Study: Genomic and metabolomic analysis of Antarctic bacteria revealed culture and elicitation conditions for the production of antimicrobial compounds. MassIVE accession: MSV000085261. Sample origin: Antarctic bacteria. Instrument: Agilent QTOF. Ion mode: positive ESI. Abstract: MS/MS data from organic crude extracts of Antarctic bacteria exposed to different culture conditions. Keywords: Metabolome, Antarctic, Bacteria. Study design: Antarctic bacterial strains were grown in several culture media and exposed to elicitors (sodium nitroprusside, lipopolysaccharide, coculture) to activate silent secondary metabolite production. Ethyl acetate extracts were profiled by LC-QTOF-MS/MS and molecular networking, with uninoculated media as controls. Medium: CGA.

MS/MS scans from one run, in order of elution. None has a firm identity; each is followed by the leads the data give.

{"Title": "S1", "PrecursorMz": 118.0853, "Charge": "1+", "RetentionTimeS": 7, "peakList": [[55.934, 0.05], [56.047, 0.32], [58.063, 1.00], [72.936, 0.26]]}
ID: The ion is C5H12NO2+. Some main peaks are unassigned, so the spectrum may be mixed.

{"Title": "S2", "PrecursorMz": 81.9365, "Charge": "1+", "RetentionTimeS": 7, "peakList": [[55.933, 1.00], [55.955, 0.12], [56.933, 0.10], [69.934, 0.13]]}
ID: Likely inorganic or metal-containing ion.

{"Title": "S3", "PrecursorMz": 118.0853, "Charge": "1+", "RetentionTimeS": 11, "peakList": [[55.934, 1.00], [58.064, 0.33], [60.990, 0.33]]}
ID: Tentative composition C5H12NO2+. Some main peaks are unassigned, so the spectrum may be mixed.

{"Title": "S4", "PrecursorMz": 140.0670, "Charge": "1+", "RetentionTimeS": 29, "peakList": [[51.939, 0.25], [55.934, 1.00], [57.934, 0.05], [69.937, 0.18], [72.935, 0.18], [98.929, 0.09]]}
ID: Likely inorganic or metal-containing ion.

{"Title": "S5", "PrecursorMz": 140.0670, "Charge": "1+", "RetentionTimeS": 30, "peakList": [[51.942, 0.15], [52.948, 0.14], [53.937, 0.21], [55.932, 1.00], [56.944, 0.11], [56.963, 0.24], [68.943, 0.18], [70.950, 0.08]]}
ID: Likely inorganic or metal-containing ion.

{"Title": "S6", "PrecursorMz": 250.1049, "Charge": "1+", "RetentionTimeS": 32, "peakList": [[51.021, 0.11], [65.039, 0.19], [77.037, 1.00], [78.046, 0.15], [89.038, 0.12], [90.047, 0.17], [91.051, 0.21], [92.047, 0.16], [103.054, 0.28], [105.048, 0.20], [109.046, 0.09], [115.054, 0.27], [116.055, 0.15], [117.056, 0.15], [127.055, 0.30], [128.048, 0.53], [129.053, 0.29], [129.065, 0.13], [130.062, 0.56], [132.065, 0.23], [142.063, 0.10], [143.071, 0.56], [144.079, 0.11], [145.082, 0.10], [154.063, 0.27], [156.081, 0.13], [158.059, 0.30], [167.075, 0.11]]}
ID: By mass alone: 156.081 C11H10N+, 115.054 C9H7+, 65.039 C5H5+. Formula candidates: C13H16NO4+ (88% of fragment height). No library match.

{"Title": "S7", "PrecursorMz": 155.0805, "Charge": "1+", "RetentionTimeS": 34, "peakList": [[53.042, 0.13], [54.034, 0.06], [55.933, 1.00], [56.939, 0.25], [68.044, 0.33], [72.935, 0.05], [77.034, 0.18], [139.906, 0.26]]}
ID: Tentative composition C7H11N2O2+. Some main peaks are unassigned, so the spectrum may be mixed.

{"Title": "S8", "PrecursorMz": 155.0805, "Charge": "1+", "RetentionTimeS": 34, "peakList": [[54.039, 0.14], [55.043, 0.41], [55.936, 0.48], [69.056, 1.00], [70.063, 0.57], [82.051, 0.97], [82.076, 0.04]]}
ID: Tentative composition C7H11N2O2+.
Chance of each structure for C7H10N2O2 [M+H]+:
  1-ethyl-3-methylimidazol-3-ium-2-carboxylate, CCn1cc[n+](C)c1C(=O)[O-]: 0.13
  none of these: 0.87

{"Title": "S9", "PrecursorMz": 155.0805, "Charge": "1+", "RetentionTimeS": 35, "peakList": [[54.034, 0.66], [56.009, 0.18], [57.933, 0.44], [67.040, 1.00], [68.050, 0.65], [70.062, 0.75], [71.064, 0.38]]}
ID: Likely formula C7H10N2O2 ([M+H]+, ion C7H11N2O2+).
Chance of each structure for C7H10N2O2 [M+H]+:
  2,3-dimethyl-1,2-dihydropyrazine-5-carboxylic acid, CC1=NC(C(=O)O)=CNC1C: 0.20
  2-(1,3-dimethylimidazol-1-ium-4-yl)acetate, Cn1cc(CC(=O)[O-])[n+](C)c1: 0.09
  1-hydroxy-3,5,6-trimethylpyrazin-2-one, Cc1nc(C)c(=O)n(O)c1C: 0.05
  none of these: 0.66
Annotated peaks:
  54.034: C3H4N+
  68.050: C4H6N+ loss of C3H5NO2

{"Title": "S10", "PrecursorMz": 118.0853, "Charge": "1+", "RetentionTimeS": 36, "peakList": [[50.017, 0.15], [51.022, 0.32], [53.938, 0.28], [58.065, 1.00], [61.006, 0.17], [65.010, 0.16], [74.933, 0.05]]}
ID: Tentative composition C5H12NO2+.
Annotated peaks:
  51.022: C4H3+ loss of CH9NO2
  58.065: C3H8N+ loss of C2H4O2

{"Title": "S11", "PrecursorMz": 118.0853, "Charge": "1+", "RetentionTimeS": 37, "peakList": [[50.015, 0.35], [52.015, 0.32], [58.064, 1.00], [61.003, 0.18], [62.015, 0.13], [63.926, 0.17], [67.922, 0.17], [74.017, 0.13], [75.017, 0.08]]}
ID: The ion is C5H12NO2+. Likely class: Carboxylic acids and derivatives. A better scan would help confirm this.
Annotated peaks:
  58.064: C3H8N+ loss of C2H4O2

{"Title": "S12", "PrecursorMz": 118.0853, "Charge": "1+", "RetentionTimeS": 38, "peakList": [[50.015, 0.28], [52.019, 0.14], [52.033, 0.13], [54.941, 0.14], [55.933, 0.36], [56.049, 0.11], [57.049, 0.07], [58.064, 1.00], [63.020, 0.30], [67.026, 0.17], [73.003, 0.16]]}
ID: The ion is C5H12NO2+. Likely class: Carboxylic acids and derivatives. A better scan would help confirm this.
Annotated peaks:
  52.019: C3H2N+ loss of C2H10O2
  56.049: C3H6N+ loss of C2H6O2
  58.064: C3H8N+ loss of C2H4O2

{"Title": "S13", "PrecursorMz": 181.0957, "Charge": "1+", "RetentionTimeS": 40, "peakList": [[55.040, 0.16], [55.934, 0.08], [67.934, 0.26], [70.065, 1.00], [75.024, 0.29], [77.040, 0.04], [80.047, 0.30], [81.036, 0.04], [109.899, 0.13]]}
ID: The ion is C9H13N2O2+. A better scan would help confirm this.
Annotated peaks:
  70.065: C4H8N+

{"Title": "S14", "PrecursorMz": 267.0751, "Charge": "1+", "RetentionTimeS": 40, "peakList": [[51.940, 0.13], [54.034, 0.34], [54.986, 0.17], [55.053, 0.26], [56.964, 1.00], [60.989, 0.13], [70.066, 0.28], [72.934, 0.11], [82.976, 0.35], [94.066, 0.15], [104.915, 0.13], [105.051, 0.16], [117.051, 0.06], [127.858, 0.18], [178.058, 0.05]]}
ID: Tentative composition C15H11N2O3+. A better scan would help confirm this. Some main peaks are unassigned, so the spectrum may be mixed.

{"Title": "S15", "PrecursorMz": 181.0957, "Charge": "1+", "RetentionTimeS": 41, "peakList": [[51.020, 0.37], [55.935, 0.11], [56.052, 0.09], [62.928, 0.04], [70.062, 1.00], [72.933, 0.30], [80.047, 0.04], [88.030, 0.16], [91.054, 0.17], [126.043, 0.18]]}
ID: Tentative composition C9H13N2O2+. A better scan would help confirm this. Some main peaks are unassigned, so the spectrum may be mixed.
